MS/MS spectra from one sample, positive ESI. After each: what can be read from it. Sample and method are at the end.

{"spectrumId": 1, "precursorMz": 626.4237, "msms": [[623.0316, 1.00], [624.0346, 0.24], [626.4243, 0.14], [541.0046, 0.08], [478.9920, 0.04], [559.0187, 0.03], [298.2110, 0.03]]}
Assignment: Composition C30H56N7O7+; not identified further. A better scan would help confirm this. Some main peaks are unassigned, so the spectrum may be mixed. Elutes at 4.7 min.

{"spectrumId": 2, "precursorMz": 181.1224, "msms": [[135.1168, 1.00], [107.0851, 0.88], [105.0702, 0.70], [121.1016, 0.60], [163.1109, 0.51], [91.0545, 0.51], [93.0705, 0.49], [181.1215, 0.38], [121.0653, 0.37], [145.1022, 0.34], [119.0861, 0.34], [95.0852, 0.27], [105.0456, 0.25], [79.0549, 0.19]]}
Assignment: [M+H]+ of C11H16O2, probably Dihydroactinidiolide, CC1(C)CCCC2(C)OC(=O)C=C12. Class: Benzofurans. Elutes at 5.2 min.
Possible structures for C11H16O2 [M+H]+ (probability): Dihydroactinidiolide, CC1(C)CCCC2(C)OC(=O)C=C12, p=0.80; none of these, p=0.20
Fragment ions: 79.0549 C6H7+ (C5H10O2 lost); 91.0545 C7H7+ (C4H10O2 lost); 93.0705 C7H9+ (C4H8O2 lost); 95.0852 C7H11+ (C4H6O2 lost); 105.0702 C8H9+ (C3H8O2 lost); 107.0851 C8H11+ (C3H6O2 lost); 119.0861 C9H11+ (C2H6O2 lost); 121.0653 C8H9O+ (C3H8O lost); 121.1016 C9H13+ (C2H4O2 lost); 135.1168 C10H15+ (CH2O2 lost); 145.1022 C11H13+ (2 H2O lost); 163.1109 C11H15O+ (H2O lost); 181.1215 C11H17O2+ (precursor)

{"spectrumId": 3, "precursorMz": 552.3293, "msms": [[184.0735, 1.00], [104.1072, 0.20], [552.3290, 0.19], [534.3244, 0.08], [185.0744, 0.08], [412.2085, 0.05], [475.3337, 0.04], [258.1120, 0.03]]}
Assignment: Tentatively the lipid LPC 18:2;O2 (C26H50NO9P, [M+H]+). Elutes at 5.4 min.
Fragment ions: 104.1072 C5H14NO+; 184.0735 C5H15NO4P+; 412.2085 C17H35NO8P+ (C9H16O lost); 552.3290 C26H51NO9P+ (precursor)

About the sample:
Source given for the study: food metagenome
MS platform: maXis
Study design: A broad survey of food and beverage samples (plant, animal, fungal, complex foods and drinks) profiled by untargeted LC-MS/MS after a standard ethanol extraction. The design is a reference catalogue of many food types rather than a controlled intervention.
Material: Fish_based_zoo
Method: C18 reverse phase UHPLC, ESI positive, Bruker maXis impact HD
Extract: ethanol-water (19:1)
Food category: food_source_complex
Setting: solid material, frozen
Project: GFOP - Food - Beverage - Data set 1
Repository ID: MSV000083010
